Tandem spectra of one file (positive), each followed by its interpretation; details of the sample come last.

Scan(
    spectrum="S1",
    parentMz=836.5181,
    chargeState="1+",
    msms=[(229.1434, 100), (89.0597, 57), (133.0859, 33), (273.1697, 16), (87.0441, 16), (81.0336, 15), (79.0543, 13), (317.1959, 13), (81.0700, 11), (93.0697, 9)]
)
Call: Fragments with one fitting formula: 89.0597 C4H9O2+, 87.0441 C4H7O2+, 81.0700 C6H9+, 81.0336 C5H5O+, 79.0543 C6H7+. Often a marker: 89.0597 (polyethylene glycol unit); isomers are possible. No confident formula. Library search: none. tR 4.5 min.

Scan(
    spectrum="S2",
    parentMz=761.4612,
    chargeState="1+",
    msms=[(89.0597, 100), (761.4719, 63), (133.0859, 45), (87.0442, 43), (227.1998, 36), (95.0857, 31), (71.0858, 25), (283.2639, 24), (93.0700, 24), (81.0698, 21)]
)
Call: Fragments with one fitting formula: 95.0857 C7H11+, 93.0700 C7H9+, 89.0597 C4H9O2+, 87.0442 C4H7O2+, 71.0858 C5H11+. Often a marker: 89.0597 (polyethylene glycol unit); isomers are possible. No confident formula. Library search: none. tR 8.2 min.

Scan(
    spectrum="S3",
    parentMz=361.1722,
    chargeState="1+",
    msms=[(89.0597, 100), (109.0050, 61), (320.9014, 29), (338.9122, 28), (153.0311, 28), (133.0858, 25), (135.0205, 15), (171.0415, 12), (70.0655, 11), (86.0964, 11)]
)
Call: Fragments with one fitting formula: 89.0597 C4H9O2+, 86.0964 C5H12N+, 70.0655 C4H8N+. Often a marker: 89.0597 (polyethylene glycol unit); isomers are possible. No confident formula. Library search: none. tR 2.7 min.

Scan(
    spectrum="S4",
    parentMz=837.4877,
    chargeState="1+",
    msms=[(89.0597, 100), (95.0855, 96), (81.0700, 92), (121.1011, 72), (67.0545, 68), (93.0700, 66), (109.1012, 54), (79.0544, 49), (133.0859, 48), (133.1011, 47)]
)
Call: Fragments with one fitting formula: 121.1011 C9H13+, 95.0855 C7H11+, 89.0597 C4H9O2+, 81.0700 C6H9+, 67.0545 C5H7+. Often a marker: 89.0597 (polyethylene glycol unit); isomers are possible. No confident formula. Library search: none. tR 8.2 min.

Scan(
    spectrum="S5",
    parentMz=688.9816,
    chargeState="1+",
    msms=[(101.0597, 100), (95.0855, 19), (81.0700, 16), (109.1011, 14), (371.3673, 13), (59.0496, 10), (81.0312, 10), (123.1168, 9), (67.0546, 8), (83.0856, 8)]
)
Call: Fragments with one fitting formula: 123.1168 C9H15+, 109.1011 C8H13+, 95.0855 C7H11+, 81.0700 C6H9+, 59.0496 C3H7O+. No confident formula. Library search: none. tR 8.7 min.

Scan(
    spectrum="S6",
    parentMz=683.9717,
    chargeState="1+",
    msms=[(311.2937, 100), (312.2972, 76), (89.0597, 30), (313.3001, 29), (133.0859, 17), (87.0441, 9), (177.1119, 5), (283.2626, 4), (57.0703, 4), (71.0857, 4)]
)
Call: Fragments with one fitting formula: 89.0597 C4H9O2+, 87.0441 C4H7O2+. Often a marker: 89.0597 (polyethylene glycol unit); isomers are possible. No confident formula. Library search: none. tR 8.6 min.

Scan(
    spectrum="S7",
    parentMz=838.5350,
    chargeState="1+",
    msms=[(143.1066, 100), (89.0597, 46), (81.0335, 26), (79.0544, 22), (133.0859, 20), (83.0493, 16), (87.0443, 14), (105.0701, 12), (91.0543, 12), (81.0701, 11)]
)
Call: Fragments with one fitting formula: 105.0701 C8H9+, 89.0597 C4H9O2+, 87.0443 C4H7O2+, 83.0493 C5H7O+, 79.0544 C6H7+. Often a marker: 89.0597 (polyethylene glycol unit); isomers are possible. No confident formula. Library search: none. tR 4.8 min.

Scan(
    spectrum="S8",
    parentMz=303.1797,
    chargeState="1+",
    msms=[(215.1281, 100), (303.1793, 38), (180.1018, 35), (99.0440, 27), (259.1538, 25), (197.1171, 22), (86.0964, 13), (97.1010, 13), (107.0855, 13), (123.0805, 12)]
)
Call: Fragments with one fitting formula: 107.0855 C8H11+, 97.1010 C7H13+, 86.0964 C5H12N+. No confident formula. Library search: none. tR 3.7 min.

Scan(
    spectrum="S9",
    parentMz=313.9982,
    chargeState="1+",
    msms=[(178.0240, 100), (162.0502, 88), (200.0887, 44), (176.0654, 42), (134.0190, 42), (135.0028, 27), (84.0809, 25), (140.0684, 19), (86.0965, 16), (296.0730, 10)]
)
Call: Fragments with one fitting formula: 86.0965 C5H12N+, 84.0809 C5H10N+. Often a marker: 86.0965 (leucine or isoleucine immonium), 84.0809 (lysine or pipecolate immonium); isomers are possible. No confident formula. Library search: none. tR 0.3 min.

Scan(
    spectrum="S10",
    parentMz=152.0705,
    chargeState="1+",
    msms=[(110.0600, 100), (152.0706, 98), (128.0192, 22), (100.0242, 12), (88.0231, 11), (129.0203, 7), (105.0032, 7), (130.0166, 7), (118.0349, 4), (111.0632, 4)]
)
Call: Mass differences fit C2H2O to 110.0600. [M+H]+ of C8H9NO2; a weak lead is Acetaminophen, CC(=O)Nc1ccc(O)cc1 or something close to it. tR 4.0 min.
Ranked candidates for C8H9NO2 [M+H]+: Acetaminophen, CC(=O)Nc1ccc(O)cc1: 26%; none of these: 74%

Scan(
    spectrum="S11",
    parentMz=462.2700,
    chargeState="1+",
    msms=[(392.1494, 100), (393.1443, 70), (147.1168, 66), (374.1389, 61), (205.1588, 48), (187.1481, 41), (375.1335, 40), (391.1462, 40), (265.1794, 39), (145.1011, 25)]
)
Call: Fragments: 205.1588 C14H21O+, 147.1168 C11H15+. Ion C22H40NO9+, likely [M+NH4]+ of C22H36O9; structure open. tR 5.3 min.

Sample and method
Source: Homo sapiens
Instrument: Q Exactive
Study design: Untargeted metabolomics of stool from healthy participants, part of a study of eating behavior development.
Extract: ethanol-water (9:1)
Clinical group: healthy
Material: stool
Method: C18 RP-UHPLC, Q Exactive, positive mode
Study: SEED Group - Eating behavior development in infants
Keywords: Metabolomics
